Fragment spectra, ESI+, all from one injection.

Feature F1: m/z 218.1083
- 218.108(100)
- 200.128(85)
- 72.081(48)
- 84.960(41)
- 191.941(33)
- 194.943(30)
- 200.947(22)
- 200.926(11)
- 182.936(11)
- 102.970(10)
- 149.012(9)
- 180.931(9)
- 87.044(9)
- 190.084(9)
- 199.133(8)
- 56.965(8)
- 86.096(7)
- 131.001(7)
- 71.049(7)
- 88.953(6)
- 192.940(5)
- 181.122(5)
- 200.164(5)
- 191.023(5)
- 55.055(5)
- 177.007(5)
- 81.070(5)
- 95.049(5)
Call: No confident match or formula. Observed at 1.9 min.

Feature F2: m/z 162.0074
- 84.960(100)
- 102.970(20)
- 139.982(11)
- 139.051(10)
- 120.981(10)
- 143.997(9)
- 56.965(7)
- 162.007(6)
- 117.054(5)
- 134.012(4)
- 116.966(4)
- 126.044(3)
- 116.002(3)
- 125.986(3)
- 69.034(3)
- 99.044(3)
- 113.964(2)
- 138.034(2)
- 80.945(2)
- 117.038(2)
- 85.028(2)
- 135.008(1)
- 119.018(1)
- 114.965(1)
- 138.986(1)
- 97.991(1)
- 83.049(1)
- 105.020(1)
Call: Likely metal adduct ion. Confidence 0.64. Observed at 1.9 min.

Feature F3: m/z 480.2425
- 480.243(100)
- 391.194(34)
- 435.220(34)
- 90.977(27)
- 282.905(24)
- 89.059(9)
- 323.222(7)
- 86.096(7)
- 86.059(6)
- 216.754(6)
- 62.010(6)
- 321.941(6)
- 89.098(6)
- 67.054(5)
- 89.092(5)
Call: Tentative composition C20H35N5NaO7+. This ion alone may not settle the call. Confidence 0.76. Observed at 1.9 min.
Fragment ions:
- 480.243: precursor
- 435.220: C19H32N4NaO6+ (CH3NO lost)
- 391.194: C17H28N4NaO5+ (C3H7NO2 lost)
- 89.059: C4H9O2+
- 86.096: C5H12N+
- 86.059: C4H8NO+
- 67.054: C5H7+

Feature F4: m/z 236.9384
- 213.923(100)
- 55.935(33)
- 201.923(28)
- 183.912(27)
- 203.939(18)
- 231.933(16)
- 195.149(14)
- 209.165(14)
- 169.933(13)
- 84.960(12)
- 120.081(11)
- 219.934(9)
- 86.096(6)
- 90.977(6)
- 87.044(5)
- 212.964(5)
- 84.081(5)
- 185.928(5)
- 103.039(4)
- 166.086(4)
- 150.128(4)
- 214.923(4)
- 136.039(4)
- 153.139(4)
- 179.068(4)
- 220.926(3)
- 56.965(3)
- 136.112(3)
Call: Likely inorganic or metal-containing ion. Confidence 0.80. Observed at 1.9 min.

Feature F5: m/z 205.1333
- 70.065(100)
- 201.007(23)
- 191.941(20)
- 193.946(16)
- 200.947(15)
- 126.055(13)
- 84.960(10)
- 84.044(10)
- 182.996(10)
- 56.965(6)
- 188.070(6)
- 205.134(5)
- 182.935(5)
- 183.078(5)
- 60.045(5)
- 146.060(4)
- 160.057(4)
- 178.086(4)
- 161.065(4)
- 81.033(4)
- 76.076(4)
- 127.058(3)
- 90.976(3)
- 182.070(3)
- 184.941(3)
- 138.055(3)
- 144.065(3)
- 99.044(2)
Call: Likely formula C12H16N2O ([M+H]+, ion C12H17N2O+). Confidence 0.80. Observed at 1.9 min.
Fragment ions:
- 205.134: precursor
- 146.060: C9H8NO+ (C3H9N lost)
- 84.044: C4H6NO+
- 70.065: C4H8N+
- 60.045: C2H6NO+

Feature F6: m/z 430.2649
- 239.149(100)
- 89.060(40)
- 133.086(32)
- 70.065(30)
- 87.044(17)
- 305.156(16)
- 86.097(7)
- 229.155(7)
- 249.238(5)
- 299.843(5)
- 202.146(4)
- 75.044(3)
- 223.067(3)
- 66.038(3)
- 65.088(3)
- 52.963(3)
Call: Tentative composition C18H40NO10+. This ion alone may not settle the call. Confidence 0.51. Observed at 1.9 min.
Fragment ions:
- 239.149: C10H23O6+
- 89.060: C4H9O2+
- 87.044: C4H7O2+
- 86.097: C5H12N+
- 70.065: C4H8N+

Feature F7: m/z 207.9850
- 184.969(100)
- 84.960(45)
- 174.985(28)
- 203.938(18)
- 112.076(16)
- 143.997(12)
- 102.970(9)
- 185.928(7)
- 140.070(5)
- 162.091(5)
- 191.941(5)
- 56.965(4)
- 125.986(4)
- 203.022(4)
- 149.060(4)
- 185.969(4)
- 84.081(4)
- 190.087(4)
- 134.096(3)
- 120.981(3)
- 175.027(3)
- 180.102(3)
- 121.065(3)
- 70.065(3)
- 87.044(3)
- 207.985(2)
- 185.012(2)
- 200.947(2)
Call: Reads as calcium adduct ion (CaC6H6N3OS+). Confidence 0.63. Observed at 1.9 min.

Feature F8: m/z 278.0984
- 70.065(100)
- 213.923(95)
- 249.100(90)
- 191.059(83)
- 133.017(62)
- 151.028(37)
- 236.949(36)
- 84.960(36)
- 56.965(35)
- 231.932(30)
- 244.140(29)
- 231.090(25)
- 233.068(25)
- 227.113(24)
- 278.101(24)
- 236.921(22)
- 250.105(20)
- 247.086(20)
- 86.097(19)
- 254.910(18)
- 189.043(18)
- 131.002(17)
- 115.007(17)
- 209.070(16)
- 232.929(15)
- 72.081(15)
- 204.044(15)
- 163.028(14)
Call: Small ions: 86.097 C5H12N+, 72.081 C4H10N+, 70.065 C4H8N+. Often a marker: 86.097 (leucine or isoleucine immonium), 70.065 (proline immonium); isomers are possible. Observed at 1.9 min.

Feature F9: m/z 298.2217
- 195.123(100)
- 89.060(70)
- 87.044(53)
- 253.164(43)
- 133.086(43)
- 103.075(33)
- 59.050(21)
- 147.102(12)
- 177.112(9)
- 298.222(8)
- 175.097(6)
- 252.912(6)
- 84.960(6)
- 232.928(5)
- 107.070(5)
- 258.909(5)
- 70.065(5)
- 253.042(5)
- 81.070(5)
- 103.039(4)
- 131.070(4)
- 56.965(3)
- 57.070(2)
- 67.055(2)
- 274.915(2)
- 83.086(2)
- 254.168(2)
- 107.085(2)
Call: Tentative composition C13H32NO6+. Confidence 0.61. Observed at 1.9 min.
Fragment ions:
- 298.222: precursor
- 253.164: C11H25O6+ (C2H7N lost)
- 195.123: C8H19O5+
- 147.102: C7H15O3+
- 131.070: C6H11O3+
- 107.070: C4H11O3+
- 103.075: C5H11O2+
- 103.039: C4H7O3+
- 89.060: C4H9O2+
- 87.044: C4H7O2+
- 81.070: C6H9+
- 59.050: C3H7O+

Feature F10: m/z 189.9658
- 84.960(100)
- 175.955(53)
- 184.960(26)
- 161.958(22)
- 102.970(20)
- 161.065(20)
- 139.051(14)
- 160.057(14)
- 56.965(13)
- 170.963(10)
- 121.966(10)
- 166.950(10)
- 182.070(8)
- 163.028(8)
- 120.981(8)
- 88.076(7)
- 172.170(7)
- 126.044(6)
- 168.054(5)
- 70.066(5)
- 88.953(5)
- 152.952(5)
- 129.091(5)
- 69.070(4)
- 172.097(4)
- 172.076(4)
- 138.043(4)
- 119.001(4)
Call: Likely inorganic or metal-containing ion. Confidence 0.80. Observed at 1.9 min.

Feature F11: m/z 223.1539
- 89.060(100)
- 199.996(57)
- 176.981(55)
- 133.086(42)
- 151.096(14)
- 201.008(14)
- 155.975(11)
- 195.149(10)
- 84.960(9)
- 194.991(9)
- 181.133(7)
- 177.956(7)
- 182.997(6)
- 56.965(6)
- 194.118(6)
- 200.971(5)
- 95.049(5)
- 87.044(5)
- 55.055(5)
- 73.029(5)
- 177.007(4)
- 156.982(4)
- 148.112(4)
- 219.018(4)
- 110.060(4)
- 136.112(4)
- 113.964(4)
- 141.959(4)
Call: Tentative composition C10H23O5+. Confidence 0.56. Observed at 2.0 min.
Fragment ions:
- 151.096: C6H15O4+ (C4H8O lost)
- 95.049: C6H7O+
- 89.060: C4H9O2+
- 87.044: C4H7O2+
- 73.029: C3H5O2+
- 55.055: C4H7+

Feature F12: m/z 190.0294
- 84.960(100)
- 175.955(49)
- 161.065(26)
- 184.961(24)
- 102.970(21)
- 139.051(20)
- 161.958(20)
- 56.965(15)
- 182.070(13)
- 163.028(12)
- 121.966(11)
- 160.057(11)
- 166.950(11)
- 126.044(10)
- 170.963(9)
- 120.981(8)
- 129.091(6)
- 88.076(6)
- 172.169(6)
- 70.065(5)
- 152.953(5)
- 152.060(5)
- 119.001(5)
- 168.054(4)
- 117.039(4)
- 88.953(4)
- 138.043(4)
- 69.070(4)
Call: Mass differences fit C5H8 to 121.966. Small ions: 70.065 C4H8N+. Observed at 2.0 min.

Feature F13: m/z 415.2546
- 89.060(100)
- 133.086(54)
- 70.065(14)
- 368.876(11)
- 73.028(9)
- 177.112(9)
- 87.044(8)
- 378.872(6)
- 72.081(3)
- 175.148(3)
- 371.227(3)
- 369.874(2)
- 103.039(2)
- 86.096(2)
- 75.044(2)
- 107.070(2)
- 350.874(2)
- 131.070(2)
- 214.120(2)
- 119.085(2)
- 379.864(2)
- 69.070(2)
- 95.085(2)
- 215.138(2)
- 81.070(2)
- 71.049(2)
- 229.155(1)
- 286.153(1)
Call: Small ions: 89.060 C4H9O2+, 87.044 C4H7O2+, 73.028 C3H5O2+, 70.065 C4H8N+. Often a marker: 89.060 (polyethylene glycol unit); isomers are possible. Ranked ion formulas (unconfirmed): C19H35N4O6+ (score 0.14, explains 84%). Observed at 2.0 min.

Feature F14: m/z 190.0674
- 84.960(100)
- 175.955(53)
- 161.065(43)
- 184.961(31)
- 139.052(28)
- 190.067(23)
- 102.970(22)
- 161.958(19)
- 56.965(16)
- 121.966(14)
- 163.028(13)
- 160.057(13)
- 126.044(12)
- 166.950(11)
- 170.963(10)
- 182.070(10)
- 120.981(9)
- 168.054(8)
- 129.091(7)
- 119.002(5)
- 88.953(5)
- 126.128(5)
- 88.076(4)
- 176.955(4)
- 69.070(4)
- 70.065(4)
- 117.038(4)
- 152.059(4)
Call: Mass differences fit CH2O to 160.057. Small ions: 129.091 C7H13O2+. Observed at 2.0 min.

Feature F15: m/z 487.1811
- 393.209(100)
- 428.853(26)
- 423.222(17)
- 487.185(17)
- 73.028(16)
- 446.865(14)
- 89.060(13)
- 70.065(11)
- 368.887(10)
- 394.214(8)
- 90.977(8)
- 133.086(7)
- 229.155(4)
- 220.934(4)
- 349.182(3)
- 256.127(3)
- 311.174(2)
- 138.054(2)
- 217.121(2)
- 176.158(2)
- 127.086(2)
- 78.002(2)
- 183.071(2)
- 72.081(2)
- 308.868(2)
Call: Small ions: 89.060 C4H9O2+, 73.028 C3H5O2+, 70.065 C4H8N+. Observed at 2.0 min.

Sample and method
Source: Homo sapiens
Instrument: Q Exactive
Study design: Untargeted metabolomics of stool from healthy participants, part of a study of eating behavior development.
Extract: ethanol-water (9:1)
Clinical group: healthy
Method: C18 RP-UHPLC, Q Exactive, positive mode
Material: stool
Dataset: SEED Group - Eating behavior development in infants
